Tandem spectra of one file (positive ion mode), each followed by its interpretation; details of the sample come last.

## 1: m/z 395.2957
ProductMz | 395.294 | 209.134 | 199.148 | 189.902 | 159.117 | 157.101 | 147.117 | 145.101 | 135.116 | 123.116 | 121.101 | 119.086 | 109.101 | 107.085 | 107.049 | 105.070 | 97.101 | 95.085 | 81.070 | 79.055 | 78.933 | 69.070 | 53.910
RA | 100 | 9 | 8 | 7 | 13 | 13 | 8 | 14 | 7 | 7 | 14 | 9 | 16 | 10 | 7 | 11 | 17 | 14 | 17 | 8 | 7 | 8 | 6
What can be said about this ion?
Ion formula probably C27H39O2+. A better scan would help confirm this. Estimated probability 0.66. Observed at 4.9 min.
Assigned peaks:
m/z 395.294 precursor
m/z 199.148 C15H19+
m/z 159.117 C12H15+
m/z 157.101 C12H13+
m/z 147.117 C11H15+
m/z 145.101 C11H13+
m/z 135.116 C10H15+
m/z 123.116 C9H15+
m/z 121.101 C9H13+
m/z 119.086 C9H11+
m/z 109.101 C8H13+
m/z 107.085 C8H11+
m/z 107.049 C7H7O+
m/z 105.070 C8H9+
m/z 97.101 C7H13+
m/z 95.085 C7H11+
m/z 81.070 C6H9+
m/z 79.055 C6H7+
m/z 69.070 C5H9+

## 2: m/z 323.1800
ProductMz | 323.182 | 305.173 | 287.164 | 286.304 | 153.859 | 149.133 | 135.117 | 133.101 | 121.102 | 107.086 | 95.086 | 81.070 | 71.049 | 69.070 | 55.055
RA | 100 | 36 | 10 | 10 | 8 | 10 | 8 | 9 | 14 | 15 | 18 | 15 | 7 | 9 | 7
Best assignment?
Fragments with one fitting formula: 135.117 C10H15+, 133.101 C10H13+, 121.102 C9H13+, 107.086 C8H11+, 95.086 C7H11+, 81.070 C6H9+, 71.049 C4H7O+, 69.070 C5H9+, 55.055 C4H7+. No formula scored well. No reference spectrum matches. Observed at 3.8 min.

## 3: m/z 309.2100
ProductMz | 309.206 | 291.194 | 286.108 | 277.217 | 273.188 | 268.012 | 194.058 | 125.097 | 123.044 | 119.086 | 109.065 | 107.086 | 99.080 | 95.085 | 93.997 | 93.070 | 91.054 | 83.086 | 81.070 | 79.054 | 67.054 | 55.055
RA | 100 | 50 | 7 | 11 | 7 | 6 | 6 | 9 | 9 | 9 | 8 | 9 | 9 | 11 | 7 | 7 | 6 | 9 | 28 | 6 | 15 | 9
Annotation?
Fragments with one fitting formula: 119.086 C9H11+, 109.065 C7H9O+, 107.086 C8H11+, 99.080 C6H11O+, 95.085 C7H11+, 93.070 C7H9+, 91.054 C7H7+, 83.086 C6H11+, 81.070 C6H9+, 79.054 C6H7+, 67.054 C5H7+, 55.055 C4H7+. No formula scored well. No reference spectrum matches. Observed at 5.6 min.

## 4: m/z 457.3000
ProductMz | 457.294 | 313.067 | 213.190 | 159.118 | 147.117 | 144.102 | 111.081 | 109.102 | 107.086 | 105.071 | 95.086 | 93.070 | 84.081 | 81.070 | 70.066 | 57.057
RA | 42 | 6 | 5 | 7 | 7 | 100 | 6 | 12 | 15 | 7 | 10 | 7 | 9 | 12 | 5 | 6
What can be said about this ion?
Fragments with one fitting formula: 147.117 C11H15+, 144.102 C7H14NO2+, 111.081 C7H11O+, 109.102 C8H13+, 107.086 C8H11+, 105.071 C8H9+, 95.086 C7H11+, 93.070 C7H9+, 84.081 C5H10N+, 81.070 C6H9+, 70.066 C4H8N+. No formula scored well. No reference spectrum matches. Observed at 4.1 min.

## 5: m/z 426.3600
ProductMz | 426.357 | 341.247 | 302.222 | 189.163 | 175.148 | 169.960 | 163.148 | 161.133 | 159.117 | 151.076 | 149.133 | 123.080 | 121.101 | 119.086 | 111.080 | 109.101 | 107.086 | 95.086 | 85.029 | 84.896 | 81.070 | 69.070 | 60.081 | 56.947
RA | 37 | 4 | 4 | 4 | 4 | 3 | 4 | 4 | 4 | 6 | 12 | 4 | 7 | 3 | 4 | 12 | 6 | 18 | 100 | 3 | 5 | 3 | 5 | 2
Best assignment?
Fragments with one fitting formula: 151.076 C9H11O2+, 149.133 C11H17+, 121.101 C9H13+, 109.101 C8H13+, 107.086 C8H11+, 95.086 C7H11+, 85.029 C4H5O2+, 60.081 C3H10N+. Possible markers: 85.029 (the acylcarnitine marker). No formula scored well. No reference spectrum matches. Observed at 7.0 min.

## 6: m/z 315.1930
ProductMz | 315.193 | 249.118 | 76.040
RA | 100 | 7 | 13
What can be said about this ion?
Ion formula C18H28NaO3+; adduct and structure open. This ion alone may not settle the call. Observed at 6.2 min.

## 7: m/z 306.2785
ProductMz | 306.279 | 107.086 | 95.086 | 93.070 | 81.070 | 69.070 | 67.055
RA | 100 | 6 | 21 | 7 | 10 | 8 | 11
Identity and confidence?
Ion formula C20H36NO+; adduct and structure open. Estimated probability 1.00. Observed at 5.9 min.
Assigned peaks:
m/z 306.279 precursor
m/z 107.086 C8H11+
m/z 95.086 C7H11+
m/z 93.070 C7H9+
m/z 81.070 C6H9+
m/z 69.070 C5H9+
m/z 67.055 C5H7+

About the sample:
Sample origin: Mus musculus
Mass spectrometer: Q Exactive
Latitude and longitude as deposited: 42.06 N, 87.67 W
Strain: C57BL/6N
Material: stool
Extract: methanol-water (1:1)
Sleep: sleep deprivation
Treatment: BBS (control)
Time: necropsy
Method: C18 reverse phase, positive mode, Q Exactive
Project: ONR Primary - Stool
MassIVE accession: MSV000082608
